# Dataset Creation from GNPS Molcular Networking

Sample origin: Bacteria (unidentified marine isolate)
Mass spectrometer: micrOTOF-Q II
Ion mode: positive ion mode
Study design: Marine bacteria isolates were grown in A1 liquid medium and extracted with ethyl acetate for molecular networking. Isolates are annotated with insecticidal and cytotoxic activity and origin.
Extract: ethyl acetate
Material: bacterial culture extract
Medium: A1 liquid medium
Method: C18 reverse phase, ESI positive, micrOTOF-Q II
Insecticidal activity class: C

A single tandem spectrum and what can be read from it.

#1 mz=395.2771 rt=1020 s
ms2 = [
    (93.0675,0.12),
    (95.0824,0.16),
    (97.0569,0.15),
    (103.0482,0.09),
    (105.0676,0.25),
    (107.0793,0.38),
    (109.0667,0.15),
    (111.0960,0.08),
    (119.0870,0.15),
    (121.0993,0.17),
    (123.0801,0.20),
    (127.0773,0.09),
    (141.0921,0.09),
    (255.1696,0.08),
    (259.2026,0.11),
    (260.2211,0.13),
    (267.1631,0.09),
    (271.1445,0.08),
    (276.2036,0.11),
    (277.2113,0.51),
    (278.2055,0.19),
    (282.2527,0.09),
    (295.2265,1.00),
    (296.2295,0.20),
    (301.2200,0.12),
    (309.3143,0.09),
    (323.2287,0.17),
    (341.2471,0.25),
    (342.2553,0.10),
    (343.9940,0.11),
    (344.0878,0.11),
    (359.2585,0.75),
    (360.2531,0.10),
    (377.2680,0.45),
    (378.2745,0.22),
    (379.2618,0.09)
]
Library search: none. Formula: undetermined. By mass alone: 141.0921 C8H13O2+, 107.0793 C3H11N2O2+, 103.0482 C3H7N2O2+.
